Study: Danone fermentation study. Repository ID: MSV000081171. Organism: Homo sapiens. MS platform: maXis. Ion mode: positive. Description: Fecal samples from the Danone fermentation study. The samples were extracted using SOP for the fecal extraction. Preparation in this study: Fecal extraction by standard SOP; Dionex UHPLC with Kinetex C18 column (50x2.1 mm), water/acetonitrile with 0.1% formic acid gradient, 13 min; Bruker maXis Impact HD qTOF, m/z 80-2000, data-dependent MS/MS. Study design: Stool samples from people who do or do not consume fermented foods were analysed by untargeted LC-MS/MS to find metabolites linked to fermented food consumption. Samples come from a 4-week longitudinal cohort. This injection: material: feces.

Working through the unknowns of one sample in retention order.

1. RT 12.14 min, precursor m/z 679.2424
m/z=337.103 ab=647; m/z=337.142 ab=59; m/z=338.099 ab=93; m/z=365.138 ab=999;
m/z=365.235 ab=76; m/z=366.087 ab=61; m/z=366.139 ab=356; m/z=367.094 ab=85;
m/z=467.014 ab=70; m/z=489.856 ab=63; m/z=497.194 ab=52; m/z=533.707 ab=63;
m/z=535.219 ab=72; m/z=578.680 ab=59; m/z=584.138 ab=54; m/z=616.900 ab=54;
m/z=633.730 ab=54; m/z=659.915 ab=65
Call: Ion formula probably C35H35N8O5S+. This scan alone may not settle the call. Estimated probability 0.73.
Fragment ions: 497.194 C27H25N6O4+
Ranked candidates for C35H34N8O5S [M+H]+: [C-]#[N+]C(=Cc1cc2c(s1)-c1ccc(N(C)CCOC(=O)NCc3ccc(COc4nc(N)nc5nc[nH]c45)cc3)cc1C2(C)C)C(=O)OC, p=13%; COC(=O)C(C#N)=Cc1cc2c(s1)-c1ccc(N(C)CCOC(=O)NCc3ccc(COc4nc(N)nc5nc[nH]c45)cc3)cc1C2(C)C, p=7%; not listed, p=80%

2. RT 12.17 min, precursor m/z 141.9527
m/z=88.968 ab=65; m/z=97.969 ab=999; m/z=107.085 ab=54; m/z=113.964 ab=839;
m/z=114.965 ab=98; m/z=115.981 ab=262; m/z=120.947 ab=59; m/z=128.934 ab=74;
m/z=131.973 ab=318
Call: Likely inorganic or metal-containing ion. Estimated probability 0.80.

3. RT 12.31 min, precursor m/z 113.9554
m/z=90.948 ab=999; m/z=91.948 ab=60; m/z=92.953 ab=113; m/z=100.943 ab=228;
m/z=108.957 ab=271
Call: Likely inorganic or metal-containing ion. This scan alone may not settle the call. Estimated probability 0.69.

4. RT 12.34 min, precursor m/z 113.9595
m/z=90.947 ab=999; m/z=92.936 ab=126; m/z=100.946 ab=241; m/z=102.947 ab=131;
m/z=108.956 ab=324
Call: Likely inorganic or metal-containing ion. Estimated probability 0.80.

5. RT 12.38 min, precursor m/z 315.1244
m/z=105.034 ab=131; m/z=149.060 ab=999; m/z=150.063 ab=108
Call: [M+H]+ of C18H18O5; probably Diethylene glycol dibenzoate, O=C(OCCOCCOC(=O)c1ccccc1)c1ccccc1 or a near isomer. Estimated probability 0.89.
Fragment ions: 149.060 C9H9O2+; 105.034 C7H5O+
Ranked candidates for C18H18O5 [M+H]+: Diethylene glycol dibenzoate, O=C(OCCOCCOC(=O)c1ccccc1)c1ccccc1, p=42%; not listed, p=58%

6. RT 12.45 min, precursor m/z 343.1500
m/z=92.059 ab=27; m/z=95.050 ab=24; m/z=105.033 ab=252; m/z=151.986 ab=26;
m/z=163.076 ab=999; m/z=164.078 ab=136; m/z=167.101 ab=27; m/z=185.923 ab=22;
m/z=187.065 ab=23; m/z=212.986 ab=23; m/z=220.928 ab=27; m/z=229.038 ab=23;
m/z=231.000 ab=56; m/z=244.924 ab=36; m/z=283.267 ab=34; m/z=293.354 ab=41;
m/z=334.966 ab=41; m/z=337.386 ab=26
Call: Candidate ion formulas, none certain: C15H23N2O7+ 0.11. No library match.

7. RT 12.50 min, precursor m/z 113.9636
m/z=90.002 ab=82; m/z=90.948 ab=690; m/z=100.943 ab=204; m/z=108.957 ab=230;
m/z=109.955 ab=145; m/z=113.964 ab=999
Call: Likely inorganic or metal-containing ion. Estimated probability 0.65.

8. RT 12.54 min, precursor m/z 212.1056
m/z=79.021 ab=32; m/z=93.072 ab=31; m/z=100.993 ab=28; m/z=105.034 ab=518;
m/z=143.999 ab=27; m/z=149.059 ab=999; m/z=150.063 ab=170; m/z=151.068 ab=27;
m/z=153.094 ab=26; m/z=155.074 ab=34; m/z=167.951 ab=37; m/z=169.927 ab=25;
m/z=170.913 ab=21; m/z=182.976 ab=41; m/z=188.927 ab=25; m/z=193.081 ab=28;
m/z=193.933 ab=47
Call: Candidate ion formulas, none certain: C7H19NO4P+ 0.10. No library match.

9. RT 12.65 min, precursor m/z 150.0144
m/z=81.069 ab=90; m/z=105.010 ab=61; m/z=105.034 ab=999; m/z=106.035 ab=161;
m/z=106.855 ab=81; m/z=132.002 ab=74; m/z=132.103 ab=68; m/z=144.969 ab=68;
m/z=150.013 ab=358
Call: Formula: undetermined. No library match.

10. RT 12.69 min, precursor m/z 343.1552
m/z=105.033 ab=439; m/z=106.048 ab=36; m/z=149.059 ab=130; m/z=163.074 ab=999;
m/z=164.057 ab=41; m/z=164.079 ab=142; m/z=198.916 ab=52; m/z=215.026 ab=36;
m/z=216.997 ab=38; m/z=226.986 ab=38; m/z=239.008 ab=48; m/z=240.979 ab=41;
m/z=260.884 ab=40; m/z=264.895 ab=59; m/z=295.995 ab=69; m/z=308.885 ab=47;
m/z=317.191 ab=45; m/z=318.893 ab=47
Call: Ion formula probably C20H23O5+. This scan alone may not settle the call. Some main peaks are unassigned, so the spectrum may be mixed.

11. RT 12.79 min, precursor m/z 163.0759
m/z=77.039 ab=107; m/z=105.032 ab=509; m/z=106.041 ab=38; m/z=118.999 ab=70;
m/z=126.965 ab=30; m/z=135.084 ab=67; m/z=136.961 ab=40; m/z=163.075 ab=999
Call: Composition C10H11O2+; not identified further. This scan alone may not settle the call.

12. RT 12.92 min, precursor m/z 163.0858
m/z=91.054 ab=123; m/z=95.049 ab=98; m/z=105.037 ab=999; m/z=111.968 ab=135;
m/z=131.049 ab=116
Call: Ion formula probably C9H11N2O+.
